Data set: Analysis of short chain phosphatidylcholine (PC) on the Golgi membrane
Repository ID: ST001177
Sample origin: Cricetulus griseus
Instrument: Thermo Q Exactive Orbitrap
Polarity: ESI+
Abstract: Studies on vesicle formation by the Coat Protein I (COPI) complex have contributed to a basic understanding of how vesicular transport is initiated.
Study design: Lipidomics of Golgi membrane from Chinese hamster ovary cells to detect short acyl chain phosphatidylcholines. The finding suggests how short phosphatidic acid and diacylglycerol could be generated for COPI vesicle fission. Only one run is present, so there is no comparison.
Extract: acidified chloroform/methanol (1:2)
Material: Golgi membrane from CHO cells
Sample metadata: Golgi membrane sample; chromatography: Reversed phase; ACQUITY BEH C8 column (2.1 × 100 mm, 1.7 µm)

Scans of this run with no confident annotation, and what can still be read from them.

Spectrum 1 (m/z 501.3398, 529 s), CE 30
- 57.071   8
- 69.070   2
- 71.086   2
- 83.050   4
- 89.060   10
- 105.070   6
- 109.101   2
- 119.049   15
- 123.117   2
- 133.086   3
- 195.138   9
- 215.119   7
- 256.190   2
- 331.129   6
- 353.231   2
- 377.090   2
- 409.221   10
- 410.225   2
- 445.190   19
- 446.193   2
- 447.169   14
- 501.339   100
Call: Fragments with one fitting formula: 109.101 C8H13+, 105.070 C8H9+, 89.060 C4H9O2+, 83.050 C5H7O+, 71.086 C5H11+, 69.070 C5H9+. Often a marker: 89.060 (polyethylene glycol unit); isomers are possible.

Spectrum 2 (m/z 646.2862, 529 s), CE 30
- 69.071   47 "C5H9+"
- 69.956   3
- 89.060   4
- 115.075   100 "C6H11O2+"
- 116.079   4
- 123.117   5
- 149.023   5 "C8H5O3+"
- 152.900   3
- 202.108   3
- 217.086   3
- 235.096   5 "C13H15O4+"
- 281.101   43
- 282.105   6
- 295.164   3
- 349.164   72
- 350.167   15
- 469.184   12
- 469.424   3
- 470.189   3
- 498.825   3
- 513.073   3
- 632.844   3
Call: Ion formula probably C33H44NO12+.

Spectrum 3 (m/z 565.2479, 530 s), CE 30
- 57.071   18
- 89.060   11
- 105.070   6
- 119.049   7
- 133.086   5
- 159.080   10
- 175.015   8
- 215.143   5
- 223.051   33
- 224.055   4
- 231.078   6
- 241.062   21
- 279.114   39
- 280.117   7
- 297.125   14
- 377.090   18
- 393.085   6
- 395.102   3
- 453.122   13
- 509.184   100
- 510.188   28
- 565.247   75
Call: Fragments with one fitting formula: 133.086 C6H13O3+, 105.070 C8H9+, 89.060 C4H9O2+.

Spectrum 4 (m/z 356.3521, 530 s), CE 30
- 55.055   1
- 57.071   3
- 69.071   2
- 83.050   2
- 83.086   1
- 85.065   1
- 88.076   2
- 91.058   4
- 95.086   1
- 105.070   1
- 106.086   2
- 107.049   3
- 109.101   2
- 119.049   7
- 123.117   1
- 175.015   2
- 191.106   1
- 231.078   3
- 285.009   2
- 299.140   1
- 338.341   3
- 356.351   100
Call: Ion formula C22H46NO2+; adduct and structure open.

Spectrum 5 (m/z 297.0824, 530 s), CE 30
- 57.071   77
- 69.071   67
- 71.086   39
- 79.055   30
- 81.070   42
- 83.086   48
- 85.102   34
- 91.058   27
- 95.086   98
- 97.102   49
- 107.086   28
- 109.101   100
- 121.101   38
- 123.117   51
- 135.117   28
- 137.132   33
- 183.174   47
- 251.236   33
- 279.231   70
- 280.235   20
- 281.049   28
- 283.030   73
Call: Fragments with one fitting formula: 95.086 C7H11+, 85.102 C6H13+, 83.086 C6H11+, 81.070 C6H9+, 79.055 C6H7+, 71.086 C5H11+, 69.071 C5H9+. The spectrum may be mixed.

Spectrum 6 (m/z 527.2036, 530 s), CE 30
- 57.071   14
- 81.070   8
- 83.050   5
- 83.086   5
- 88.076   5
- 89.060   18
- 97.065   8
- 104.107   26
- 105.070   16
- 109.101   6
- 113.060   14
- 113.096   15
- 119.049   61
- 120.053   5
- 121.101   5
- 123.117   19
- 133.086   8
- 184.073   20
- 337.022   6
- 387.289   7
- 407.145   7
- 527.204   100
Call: Fragments with one fitting formula: 133.086 C6H13O3+, 121.101 C9H13+, 113.096 C7H13O+, 113.060 C6H9O2+, 109.101 C8H13+, 105.070 C8H9+, 104.107 C5H14NO+, 97.065 C6H9O+, 89.060 C4H9O2+, 88.076 C4H10NO+, 83.086 C6H11+, 83.050 C5H7O+, 81.070 C6H9+. Often a marker: 104.107 (choline), 89.060 (polyethylene glycol unit); isomers are possible.

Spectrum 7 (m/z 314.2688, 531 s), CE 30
- 57.071   37 "C4H9+"
- 69.071   16 "C5H9+"
- 71.086   20 "C5H11+"
- 79.055   12 "C6H7+"
- 81.070   20 "C6H9+"
- 83.086   22 "C6H11+"
- 85.102   14 "C6H13+"
- 91.055   40 "C7H7+"
- 95.086   39 "C7H11+"
- 97.101   12 "C7H13+"
- 109.101   31 "C8H13+"
- 116.071   13
- 121.101   22 "C9H13+ (loss of C9H23NO3)"
- 135.117   18 "C10H15+ (loss of C8H21NO3)"
- 149.023   12
- 183.174   64 "C12H23O+ (loss of C6H13NO2)"
- 233.226   18 "C17H29+ (loss of CH7NO3)"
- 251.236   49 "C17H31O+ (loss of CH5NO2)"
- 279.231   100
- 280.234   21
- 297.242   42
- 312.325   30
Call: C18H36NO3+; most likely C18H32O3 as [M+NH4]+. No structure assigned.

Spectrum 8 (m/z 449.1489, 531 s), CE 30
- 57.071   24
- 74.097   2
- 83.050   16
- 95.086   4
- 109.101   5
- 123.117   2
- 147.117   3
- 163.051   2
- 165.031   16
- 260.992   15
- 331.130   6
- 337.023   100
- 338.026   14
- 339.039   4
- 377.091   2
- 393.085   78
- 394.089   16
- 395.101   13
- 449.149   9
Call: Ion formula probably C19H31O8P2+.

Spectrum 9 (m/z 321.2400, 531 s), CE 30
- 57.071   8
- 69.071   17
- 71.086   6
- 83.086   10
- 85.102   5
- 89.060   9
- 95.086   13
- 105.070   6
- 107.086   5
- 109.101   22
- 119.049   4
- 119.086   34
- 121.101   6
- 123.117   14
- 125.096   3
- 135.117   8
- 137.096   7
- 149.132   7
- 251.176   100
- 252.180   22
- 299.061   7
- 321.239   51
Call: C18H34NaO3+; most likely C18H34O3 as [M+Na]+. No structure assigned.

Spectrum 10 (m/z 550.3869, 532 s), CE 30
- 86.097   9 "C5H12N+"
- 104.107   43 "C5H14NO+"
- 105.070   48 "C8H9+"
- 106.074   6
- 111.044   4
- 119.049   44 "C8H7O+"
- 120.053   4
- 184.073   100 "C5H15NO4P+"
- 185.077   5
Call: Probably LPC 20:1, C28H56NO7P, as [M+H]+. The spectrum may be mixed.

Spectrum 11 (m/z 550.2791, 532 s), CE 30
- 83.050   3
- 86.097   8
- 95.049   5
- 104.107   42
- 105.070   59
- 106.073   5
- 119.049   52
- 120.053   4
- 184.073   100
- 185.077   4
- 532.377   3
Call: Fragments with one fitting formula: 105.070 C8H9+, 104.107 C5H14NO+, 95.049 C6H7O+, 86.097 C5H12N+. Often a marker: 104.107 (choline); isomers are possible. The spectrum may be mixed.

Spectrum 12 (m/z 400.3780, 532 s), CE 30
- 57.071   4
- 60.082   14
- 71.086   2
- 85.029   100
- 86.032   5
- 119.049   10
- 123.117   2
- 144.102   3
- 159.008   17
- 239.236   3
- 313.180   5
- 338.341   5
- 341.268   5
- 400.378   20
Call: Ranked ion formulas (unconfirmed): C24H50NO3+ 0.65. If right, neutral C24H49NO3, [M+H]+. Under C24H50NO3+: main product ions: 85.029 C4H5O2+, 60.082 C3H10N+. The spectrum may be mixed.

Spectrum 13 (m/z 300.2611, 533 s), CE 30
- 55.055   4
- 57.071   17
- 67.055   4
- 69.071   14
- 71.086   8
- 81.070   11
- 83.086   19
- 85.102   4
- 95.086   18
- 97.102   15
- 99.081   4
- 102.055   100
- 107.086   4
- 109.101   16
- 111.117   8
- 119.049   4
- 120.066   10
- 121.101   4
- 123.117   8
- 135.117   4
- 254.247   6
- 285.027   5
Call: C18H35O3+; most likely C18H34O3 as [M+H]+. No structure assigned. What was isolated is the M+1 isotope of that ion.

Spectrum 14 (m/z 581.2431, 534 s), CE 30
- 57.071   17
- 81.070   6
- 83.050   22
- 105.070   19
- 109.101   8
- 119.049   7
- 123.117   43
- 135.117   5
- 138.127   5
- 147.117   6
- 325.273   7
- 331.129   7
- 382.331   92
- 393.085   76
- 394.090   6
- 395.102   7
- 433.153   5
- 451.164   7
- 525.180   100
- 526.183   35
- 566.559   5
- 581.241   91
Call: Fragments with one fitting formula: 147.117 C11H15+, 135.117 C10H15+, 109.101 C8H13+, 105.070 C8H9+, 83.050 C5H7O+, 81.070 C6H9+.

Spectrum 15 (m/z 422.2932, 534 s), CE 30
- 57.071   27 "C4H9+"
- 69.071   8 "C5H9+"
- 71.086   21 "C5H11+"
- 73.029   41 "C3H5O2+"
- 83.086   4
- 85.102   24 "C6H13+"
- 87.045   14 "C4H7O2+"
- 89.060   16
- 95.086   7 "C7H11+"
- 97.102   3
- 99.117   3
- 105.001   55 "C3H5O2S+"
- 109.101   12 "C8H13+"
- 119.016   100 "C4H7O2S+"
- 120.020   3
- 121.101   3
- 123.011   8 "C3H7O3S+"
- 123.117   8
- 133.086   6
- 137.027   8 "C4H9O3S+"
- 191.037   15
- 195.138   3
Call: C21H44NO5S+; most likely C21H40O5S as [M+NH4]+. No structure assigned. Likely class: Carboxylic acids and derivatives.

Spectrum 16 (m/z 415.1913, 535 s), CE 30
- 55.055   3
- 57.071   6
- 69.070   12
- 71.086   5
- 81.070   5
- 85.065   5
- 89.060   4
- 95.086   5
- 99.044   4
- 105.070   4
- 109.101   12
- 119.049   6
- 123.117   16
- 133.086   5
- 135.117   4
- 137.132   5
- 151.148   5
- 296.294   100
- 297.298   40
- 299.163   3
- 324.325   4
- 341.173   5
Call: Ion formula probably C19H36KO5S+. Another ion of the same compound would help confirm this. Some main peaks are unassigned, so the spectrum may be mixed.

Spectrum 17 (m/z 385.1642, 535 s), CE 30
- 57.071   9 "C4H9+"
- 69.034   3
- 83.050   4 "C5H7O+"
- 83.086   3
- 95.049   6 "C6H7O+"
- 95.086   3
- 105.070   27 "C8H9+"
- 109.101   6 "C8H13+"
- 111.044   3
- 113.060   6 "C6H9O2+"
- 119.049   100 "C8H7O+"
- 120.053   10
- 121.065   5 "C8H9O+"
- 123.117   4
- 129.055   4
- 175.015   5
- 247.072   3
- 331.130   11
Call: C22H25O6+; most likely C22H24O6 as [M+H]+. No structure assigned.

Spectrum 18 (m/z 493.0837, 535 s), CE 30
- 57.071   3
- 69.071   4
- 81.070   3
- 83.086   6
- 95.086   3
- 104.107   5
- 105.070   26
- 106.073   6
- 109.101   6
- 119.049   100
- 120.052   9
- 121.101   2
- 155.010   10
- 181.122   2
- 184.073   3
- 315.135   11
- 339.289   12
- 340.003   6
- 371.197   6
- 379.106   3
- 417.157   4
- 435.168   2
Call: Fragments with one fitting formula: 109.101 C8H13+, 105.070 C8H9+, 104.107 C5H14NO+, 83.086 C6H11+.

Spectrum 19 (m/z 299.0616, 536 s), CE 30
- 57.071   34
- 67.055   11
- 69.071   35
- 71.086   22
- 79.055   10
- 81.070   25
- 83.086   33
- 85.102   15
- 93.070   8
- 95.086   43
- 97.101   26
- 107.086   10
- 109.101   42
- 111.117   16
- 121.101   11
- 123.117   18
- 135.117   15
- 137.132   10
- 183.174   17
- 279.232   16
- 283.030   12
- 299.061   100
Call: Fragments with one fitting formula: 97.101 C7H13+, 95.086 C7H11+, 93.070 C7H9+, 85.102 C6H13+, 83.086 C6H11+, 81.070 C6H9+, 79.055 C6H7+, 71.086 C5H11+, 69.071 C5H9+. Ranked ion formulas (unconfirmed): C13H16ClN2O2S+ 0.49. The spectrum may be mixed.

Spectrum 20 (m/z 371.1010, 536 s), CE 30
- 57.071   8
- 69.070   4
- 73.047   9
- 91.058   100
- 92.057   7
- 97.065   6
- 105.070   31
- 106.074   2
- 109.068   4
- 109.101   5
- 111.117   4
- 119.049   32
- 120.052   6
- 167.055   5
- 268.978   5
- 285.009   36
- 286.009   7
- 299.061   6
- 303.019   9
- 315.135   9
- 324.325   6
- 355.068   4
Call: Fragments with one fitting formula: 109.101 C8H13+, 105.070 C8H9+, 97.065 C6H9O+.

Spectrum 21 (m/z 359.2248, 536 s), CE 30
- 57.071   5 "C4H9+"
- 69.071   2
- 104.071   12
- 107.049   11 "C7H7O+"
- 109.101   5 "C8H13+"
- 119.016   100 "C4H7O2S+"
- 119.049   2
- 120.020   5
- 357.355   39
Call: Ion formula probably C19H35O4S+. Another ion of the same compound would help confirm this.

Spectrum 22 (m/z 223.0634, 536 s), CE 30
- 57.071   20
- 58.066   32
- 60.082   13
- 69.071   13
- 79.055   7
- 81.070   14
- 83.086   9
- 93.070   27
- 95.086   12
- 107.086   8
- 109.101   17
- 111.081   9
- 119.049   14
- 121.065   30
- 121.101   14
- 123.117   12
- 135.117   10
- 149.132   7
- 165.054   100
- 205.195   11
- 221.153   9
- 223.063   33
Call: Fragments with one fitting formula: 121.065 C8H9O+, 111.081 C7H11O+, 107.086 C8H11+, 95.086 C7H11+, 93.070 C7H9+, 83.086 C6H11+, 81.070 C6H9+, 79.055 C6H7+, 69.071 C5H9+.
